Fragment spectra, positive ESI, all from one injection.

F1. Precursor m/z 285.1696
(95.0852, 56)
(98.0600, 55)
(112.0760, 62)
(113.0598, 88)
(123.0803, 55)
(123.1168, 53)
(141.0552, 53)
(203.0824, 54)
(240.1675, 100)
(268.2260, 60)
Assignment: Best ion formula, uncertain: C15H25O5+. This scan alone may not settle the call. Eluted at 311 s.

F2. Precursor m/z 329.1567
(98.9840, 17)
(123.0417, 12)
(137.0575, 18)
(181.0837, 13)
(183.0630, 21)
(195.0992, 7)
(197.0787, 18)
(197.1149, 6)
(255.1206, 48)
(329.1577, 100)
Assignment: Tentative formulas, best first: C14H26NaO7+, score 0.13. Precursor loses C5H8O4 to 197.1149. Eluted at 290 s.

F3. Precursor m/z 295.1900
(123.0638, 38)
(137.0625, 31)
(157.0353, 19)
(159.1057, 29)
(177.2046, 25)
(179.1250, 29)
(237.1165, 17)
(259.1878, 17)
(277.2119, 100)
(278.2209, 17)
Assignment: Best ion formula, uncertain: C17H27O4+. Some main peaks are unassigned, so the spectrum may be mixed. Eluted at 297 s.

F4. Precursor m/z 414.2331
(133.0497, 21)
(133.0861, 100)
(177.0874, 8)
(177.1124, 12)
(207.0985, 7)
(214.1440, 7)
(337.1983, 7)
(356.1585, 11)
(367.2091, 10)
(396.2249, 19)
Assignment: Low-mass fragments fit 133.0861 C6H13O3+, 133.0497 C5H9O4+. Possible markers: 133.0861 (polyethylene glycol unit). Eluted at 293 s.

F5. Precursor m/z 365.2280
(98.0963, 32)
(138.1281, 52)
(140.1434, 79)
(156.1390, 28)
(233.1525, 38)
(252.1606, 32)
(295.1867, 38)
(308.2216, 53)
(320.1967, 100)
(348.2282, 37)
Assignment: Low-mass fragments fit 156.1390 C9H18NO+, 140.1434 C9H18N+, 138.1281 C9H16N+, 98.0963 C6H12N+. Eluted at 291 s.

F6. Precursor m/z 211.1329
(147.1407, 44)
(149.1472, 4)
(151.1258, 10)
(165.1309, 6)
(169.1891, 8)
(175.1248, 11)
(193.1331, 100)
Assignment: Ion formula C12H19O3+; adduct and structure open. This scan alone may not settle the call. Some main peaks are unassigned, so the spectrum may be mixed. Eluted at 305 s.

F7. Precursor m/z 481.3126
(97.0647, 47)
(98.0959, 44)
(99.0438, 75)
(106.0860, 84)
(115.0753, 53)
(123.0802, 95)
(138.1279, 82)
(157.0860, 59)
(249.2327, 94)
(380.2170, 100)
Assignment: Low-mass fragments fit 157.0860 C8H13O3+, 138.1279 C9H16N+, 115.0753 C6H11O2+, 106.0860 C4H12NO2+, 98.0959 C6H12N+, 97.0647 C6H9O+. Eluted at 308 s.

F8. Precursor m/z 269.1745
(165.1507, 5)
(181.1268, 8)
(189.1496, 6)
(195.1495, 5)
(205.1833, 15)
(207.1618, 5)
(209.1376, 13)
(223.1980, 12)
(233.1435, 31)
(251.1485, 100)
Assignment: Ion formula C15H25O4+; adduct and structure open. This scan alone may not settle the call. Some main peaks are unassigned, so the spectrum may be mixed. Eluted at 302 s.

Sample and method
Sample origin: Homo sapiens
Mass spectrometer: LTQ Orbitrap Velos
Method: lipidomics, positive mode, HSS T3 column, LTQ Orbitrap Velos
Extract: MPLEx chloroform phase (lipids)
Time: 36 h
Material: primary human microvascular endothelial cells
Treatment: icMERS-CoV infection
Dataset: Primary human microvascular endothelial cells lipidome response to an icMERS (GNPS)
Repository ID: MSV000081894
